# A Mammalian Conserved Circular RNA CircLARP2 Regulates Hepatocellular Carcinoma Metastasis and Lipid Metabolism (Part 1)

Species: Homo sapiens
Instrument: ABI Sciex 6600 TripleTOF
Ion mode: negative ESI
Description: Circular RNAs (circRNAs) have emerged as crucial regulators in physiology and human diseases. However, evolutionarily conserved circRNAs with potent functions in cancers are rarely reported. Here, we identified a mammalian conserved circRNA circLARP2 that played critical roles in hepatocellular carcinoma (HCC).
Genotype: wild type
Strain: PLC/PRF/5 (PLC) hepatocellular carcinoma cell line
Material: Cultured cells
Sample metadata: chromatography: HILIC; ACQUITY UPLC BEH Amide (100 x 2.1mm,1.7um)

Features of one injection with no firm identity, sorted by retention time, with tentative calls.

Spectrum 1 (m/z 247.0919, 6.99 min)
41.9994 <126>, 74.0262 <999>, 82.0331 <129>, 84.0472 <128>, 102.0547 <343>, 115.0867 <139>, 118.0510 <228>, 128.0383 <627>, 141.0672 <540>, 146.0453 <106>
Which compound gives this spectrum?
Likely formula C9H16N2O6 ([M-H]-, ion C9H15N2O6-). Confidence 0.95.
Possible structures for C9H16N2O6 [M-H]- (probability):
Thr-Glu, CC(O)C(N)C(=O)NC(CCC(=O)O)C(=O)O (18%)
Glu-Thr, CC(O)C(NC(=O)C(N)CCC(=O)O)C(=O)O (12%)
not listed (70%)
Peak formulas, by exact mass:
41.9994 = CNO-
102.0547 = C4H8NO2- (C5H7NO4 lost)
115.0867 = C5H11N2O- (C4H4O5 lost)
118.0510 = C4H8NO3- (C5H7NO3 lost)
141.0672 = C6H9N2O2- (C3H6O4 lost)
146.0453 = C5H8NO4- (C4H7NO2 lost)

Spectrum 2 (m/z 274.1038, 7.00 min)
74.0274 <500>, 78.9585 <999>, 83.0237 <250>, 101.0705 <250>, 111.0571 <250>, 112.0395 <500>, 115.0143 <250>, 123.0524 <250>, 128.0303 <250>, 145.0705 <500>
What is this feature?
Best ion formula, uncertain: C10H16N3O6-. This scan alone may not settle the call. The spectrum may be mixed.

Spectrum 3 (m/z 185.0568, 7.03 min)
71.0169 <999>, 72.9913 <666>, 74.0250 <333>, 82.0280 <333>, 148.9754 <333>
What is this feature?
The ion is C7H9N2O4-. This scan alone may not settle the call. Some main peaks are unassigned, so the spectrum may be mixed.

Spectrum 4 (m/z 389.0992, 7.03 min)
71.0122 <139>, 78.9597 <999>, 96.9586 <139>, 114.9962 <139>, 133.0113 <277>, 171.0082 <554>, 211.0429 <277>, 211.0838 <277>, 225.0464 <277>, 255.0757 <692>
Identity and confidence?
Best ion formula, uncertain: C11H22N2O11P-. This ion alone may not settle the call. Confidence 0.72.
Peak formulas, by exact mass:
78.9597 = O3P-
255.0757 = C7H16N2O6P- (C4H6O5 lost)

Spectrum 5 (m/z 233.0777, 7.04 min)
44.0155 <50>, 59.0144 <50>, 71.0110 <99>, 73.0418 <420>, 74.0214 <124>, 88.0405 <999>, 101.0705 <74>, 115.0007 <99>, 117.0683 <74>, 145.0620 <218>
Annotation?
Tentatively Thr-Asp, CC(O)C(N)C(=O)NC(CC(=O)O)C(=O)O or a related isomer (C8H14N2O6, [M-H]-). Confidence 0.50.
Possible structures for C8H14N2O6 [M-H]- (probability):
Thr-Asp, CC(O)C(N)C(=O)NC(CC(=O)O)C(=O)O (50%)
not listed (50%)
Peak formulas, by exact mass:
44.0155 = CH2NO- (C7H11NO5 lost)
59.0144 = C2H3O2- (C6H10N2O4 lost)
73.0418 = C2H5N2O- (C6H8O5 lost)
88.0405 = C3H6NO2- (C5H7NO4 lost)
117.0683 = C4H9N2O2- (C4H4O4 lost)
145.0620 = C5H9N2O3- (C3H4O3 lost)

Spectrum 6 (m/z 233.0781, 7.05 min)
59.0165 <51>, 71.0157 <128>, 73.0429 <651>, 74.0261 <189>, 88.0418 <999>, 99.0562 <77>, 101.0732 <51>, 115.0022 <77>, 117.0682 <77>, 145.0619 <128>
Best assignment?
Tentatively Thr-Asp, CC(O)C(N)C(=O)NC(CC(=O)O)C(=O)O or a related isomer (C8H14N2O6, [M-H]-). Confidence 0.51.
Possible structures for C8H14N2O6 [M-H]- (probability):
Thr-Asp, CC(O)C(N)C(=O)NC(CC(=O)O)C(=O)O (51%)
not listed (49%)
Peak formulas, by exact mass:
74.0261 = C2H4NO2- (C6H9NO4 lost)
88.0418 = C3H6NO2- (C5H7NO4 lost)
99.0562 = C4H7N2O- (C4H6O5 lost)
101.0732 = C4H9N2O- (C4H4O5 lost)
115.0022 = C4H3O4- (C4H10N2O2 lost)
117.0682 = C4H9N2O2- (C4H4O4 lost)
145.0619 = C5H9N2O3- (C3H4O3 lost)

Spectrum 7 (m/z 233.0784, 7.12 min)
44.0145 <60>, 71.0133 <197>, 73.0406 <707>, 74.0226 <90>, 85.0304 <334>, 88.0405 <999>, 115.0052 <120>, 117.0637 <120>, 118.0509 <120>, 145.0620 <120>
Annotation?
Tentatively Thr-Asp, CC(O)C(N)C(=O)NC(CC(=O)O)C(=O)O or a related isomer (C8H14N2O6, [M-H]-). Likely class: Carboxylic acids and derivatives. Confidence 0.50.
Possible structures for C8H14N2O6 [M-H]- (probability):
Thr-Asp, CC(O)C(N)C(=O)NC(CC(=O)O)C(=O)O (50%)
not listed (50%)
Peak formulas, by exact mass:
44.0145 = CH2NO- (C7H11NO5 lost)
71.0133 = C3H3O2- (C5H10N2O4 lost)
73.0406 = C2H5N2O- (C6H8O5 lost)
85.0304 = C4H5O2- (C4H8N2O4 lost)
88.0405 = C3H6NO2- (C5H7NO4 lost)
118.0509 = C4H8NO3- (C4H5NO3 lost)
145.0620 = C5H9N2O3- (C3H4O3 lost)

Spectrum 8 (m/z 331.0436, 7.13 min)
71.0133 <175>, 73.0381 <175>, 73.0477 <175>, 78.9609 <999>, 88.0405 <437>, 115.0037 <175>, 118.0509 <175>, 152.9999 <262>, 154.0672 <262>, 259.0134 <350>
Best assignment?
The ion is C9H16O11P-. This scan alone may not settle the call. Some main peaks are unassigned, so the spectrum may be mixed.
